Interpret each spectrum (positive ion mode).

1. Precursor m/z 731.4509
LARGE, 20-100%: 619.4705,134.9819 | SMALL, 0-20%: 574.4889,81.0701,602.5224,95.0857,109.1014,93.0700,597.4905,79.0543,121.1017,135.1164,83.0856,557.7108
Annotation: Small ions: 109.1014 C8H13+, 95.0857 C7H11+, 93.0700 C7H9+, 81.0701 C6H9+, 79.0543 C6H7+. Observed at 311 s.

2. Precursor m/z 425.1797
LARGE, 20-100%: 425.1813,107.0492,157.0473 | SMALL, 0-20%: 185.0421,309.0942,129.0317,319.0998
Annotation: Small ions: 107.0492 C7H7O+. Formula candidates: C19H30NaO9+ 0.18. Observed at 88 s.

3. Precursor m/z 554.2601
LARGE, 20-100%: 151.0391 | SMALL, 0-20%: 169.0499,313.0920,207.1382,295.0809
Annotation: Ion C27H40NO11+, likely [M+NH4]+ of C27H36O11; structure open. Likely class: Tannins. Observed at 180 s.
Candidates for C27H36O11 [M+NH4]+, with the chance of each: 12% COc1cc(C(=O)OCC2OC(OC(C)C=CC3(O)C(C)=CC(=O)CC3(C)C)C(O)C(O)C2O)ccc1O (in silico) | 3% COc1cc(C(=O)OCC2OC(OC(C)C=CC3C4(C)COC3(C)CC(=O)C4)C(O)C(O)C2O)ccc1O (in silico) | 85% other

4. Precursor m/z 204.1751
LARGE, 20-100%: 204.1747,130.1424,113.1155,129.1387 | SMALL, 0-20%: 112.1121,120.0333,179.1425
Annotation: Small ions: 112.1121 C7H14N+. Observed at 181 s.

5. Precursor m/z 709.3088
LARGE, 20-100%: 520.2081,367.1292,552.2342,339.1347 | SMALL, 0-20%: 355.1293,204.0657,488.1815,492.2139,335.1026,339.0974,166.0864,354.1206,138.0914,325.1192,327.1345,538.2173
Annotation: Formula candidates: C36H45N4O11+ 0.13. Observed at 178 s.

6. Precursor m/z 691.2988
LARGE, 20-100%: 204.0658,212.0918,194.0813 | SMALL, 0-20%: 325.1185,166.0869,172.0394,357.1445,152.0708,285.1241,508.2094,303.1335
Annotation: Small ions: 166.0869 C9H12NO2+, 152.0708 C8H10NO2+. Formula candidates: C36H43N4O10+ 0.09. Observed at 179 s.

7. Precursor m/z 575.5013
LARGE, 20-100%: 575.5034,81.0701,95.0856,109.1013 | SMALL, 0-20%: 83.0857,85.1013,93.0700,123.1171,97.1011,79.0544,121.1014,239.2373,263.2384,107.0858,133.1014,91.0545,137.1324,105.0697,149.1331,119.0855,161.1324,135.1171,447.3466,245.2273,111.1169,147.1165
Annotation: Small ions: 109.1013 C8H13+, 95.0856 C7H11+, 85.1013 C6H13+, 83.0857 C6H11+, 81.0701 C6H9+. Observed at 460 s.

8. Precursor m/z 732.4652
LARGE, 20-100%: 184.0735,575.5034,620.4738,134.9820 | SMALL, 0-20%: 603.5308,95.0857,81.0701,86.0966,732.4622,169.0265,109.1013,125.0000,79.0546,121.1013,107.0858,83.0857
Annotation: Small ions: 109.1013 C8H13+, 95.0857 C7H11+, 86.0966 C5H12N+, 81.0701 C6H9+, 79.0546 C6H7+. Observed at 327 s.

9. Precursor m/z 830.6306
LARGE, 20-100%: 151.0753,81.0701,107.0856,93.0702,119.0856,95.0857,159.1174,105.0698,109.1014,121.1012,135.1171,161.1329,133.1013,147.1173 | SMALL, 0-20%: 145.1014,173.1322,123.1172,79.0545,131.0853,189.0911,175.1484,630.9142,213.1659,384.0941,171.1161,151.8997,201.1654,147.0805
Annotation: Small ions: 119.0856 C9H11+, 107.0856 C8H11+, 95.0857 C7H11+, 93.0702 C7H9+, 81.0701 C6H9+. Observed at 420 s.

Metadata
Organism: Cucumis melo
MS platform: Q Exactive
Material: stem 2
Treatment: Pseudomonas 1606
Data set: bacterized plants
MassIVE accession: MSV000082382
